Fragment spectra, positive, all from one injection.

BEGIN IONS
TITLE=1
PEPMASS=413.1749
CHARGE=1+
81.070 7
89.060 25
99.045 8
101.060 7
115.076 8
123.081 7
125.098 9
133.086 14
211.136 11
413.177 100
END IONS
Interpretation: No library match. No formula scored well. By mass alone: 115.076 C6H11O2+, 101.060 C5H9O2+, 89.060 C4H9O2+. Often a marker: 89.060 (polyethylene glycol unit); isomers are possible. tR 3.4 min.

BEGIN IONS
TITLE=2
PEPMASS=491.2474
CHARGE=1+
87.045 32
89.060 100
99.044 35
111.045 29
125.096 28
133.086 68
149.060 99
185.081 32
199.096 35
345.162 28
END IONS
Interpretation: Tentative composition C21H40NaO11+. This ion alone may not settle the call. tR 3.5 min.

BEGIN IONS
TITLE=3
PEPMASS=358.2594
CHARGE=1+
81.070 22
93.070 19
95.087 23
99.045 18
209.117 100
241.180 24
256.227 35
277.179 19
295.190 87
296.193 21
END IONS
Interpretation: Tentative composition C19H36NO5+. A better scan would help confirm this. Estimated probability 0.77. tR 3.5 min.

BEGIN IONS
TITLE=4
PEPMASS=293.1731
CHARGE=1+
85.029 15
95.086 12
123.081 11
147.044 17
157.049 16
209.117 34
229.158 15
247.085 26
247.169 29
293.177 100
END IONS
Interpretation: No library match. No formula scored well. Losses from the precursor: CH2O2 to 247.169, CH2O2 + H2O to 229.158. By mass alone: 123.081 C8H11O+, 95.086 C7H11+, 85.029 C4H5O2+. tR 3.5 min.

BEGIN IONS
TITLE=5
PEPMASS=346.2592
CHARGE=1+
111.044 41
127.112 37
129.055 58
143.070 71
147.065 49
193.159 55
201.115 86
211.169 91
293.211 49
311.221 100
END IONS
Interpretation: The ion is C18H36NO5+. A better scan would help confirm this. Estimated probability 0.96. tR 3.4 min.

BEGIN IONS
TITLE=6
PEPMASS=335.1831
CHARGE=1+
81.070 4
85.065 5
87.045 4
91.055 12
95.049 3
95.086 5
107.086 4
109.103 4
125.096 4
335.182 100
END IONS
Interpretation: Tentative composition C17H28NaO5+. This ion alone may not settle the call. Estimated probability 0.55. tR 3.5 min.

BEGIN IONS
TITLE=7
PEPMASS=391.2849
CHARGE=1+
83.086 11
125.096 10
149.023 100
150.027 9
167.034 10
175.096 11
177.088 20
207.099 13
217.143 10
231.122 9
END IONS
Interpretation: C24H39O4+; most likely C24H38O4 as [M+H]+. No structure assigned. Class: Benzene and substituted derivatives. Estimated probability 0.75. tR 3.5 min.

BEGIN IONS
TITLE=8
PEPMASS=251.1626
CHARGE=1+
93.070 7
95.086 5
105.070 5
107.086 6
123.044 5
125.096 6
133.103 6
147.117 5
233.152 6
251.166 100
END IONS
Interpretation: Tentative composition C15H23O3+. A better scan would help confirm this. Estimated probability 0.74. tR 3.5 min.

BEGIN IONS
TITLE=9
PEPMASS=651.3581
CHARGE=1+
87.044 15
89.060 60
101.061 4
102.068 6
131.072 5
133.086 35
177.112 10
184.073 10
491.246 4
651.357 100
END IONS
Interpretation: Tentative composition C31H55O14+. Estimated probability 0.62. tR 3.5 min.

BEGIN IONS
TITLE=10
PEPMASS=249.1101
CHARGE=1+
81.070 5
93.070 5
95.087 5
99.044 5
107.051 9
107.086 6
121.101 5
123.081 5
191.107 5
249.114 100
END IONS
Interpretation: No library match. No formula scored well. By mass alone: 107.086 C8H11+, 99.044 C5H7O2+, 81.070 C6H9+. tR 3.4 min.

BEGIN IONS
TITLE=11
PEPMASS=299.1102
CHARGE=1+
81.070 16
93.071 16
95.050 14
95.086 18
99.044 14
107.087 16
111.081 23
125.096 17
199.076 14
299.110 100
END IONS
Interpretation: [M+Na]+ of C12H20O7; probably Triethyl citrate, CCOC(=O)CC(O)(CC(=O)OCC)C(=O)OCC or a near isomer. tR 3.5 min.

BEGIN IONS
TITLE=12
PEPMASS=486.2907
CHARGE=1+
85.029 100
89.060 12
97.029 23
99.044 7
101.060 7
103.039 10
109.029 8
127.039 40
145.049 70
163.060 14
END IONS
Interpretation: C21H44NO11+; most likely C21H40O11 as [M+NH4]+. No structure assigned. Estimated probability 0.82. tR 3.5 min.

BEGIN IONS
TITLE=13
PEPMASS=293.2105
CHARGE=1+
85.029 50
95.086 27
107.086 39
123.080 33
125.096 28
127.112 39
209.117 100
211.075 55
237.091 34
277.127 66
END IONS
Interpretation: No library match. No formula scored well. By mass alone: 127.112 C8H15O+, 107.086 C8H11+, 85.029 C4H5O2+. tR 3.4 min.

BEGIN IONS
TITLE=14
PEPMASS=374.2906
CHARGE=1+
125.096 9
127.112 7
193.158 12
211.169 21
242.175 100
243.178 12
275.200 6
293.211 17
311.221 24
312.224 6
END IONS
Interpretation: Tentative composition C20H40NO5+. Estimated probability 0.75. tR 3.4 min.

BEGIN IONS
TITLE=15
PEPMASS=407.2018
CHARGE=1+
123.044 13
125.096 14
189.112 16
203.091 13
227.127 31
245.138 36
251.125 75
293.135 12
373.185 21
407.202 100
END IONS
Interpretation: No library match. Ranked ion formulas (unconfirmed): C17H31N2O9+ (score 0.80, explains 91%). If right, neutral C17H30N2O9, [M+H]+. By mass alone: 125.096 C8H13O+, 123.044 C7H7O2+. tR 3.4 min.

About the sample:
Source given for the study: environmental samples
Mass spectrometer: Q Exactive
Preparation in this study: Surfaces swabbed with prewashed 50% ethanol swabs; extracts analyzed by LC-MS/MS on a Q Exactive in data-dependent mode.
Setting: roommates apartment
Extract: 50% ethanol swab
Material: surface swab
Title: MS Human Habitat Group 4
Accession: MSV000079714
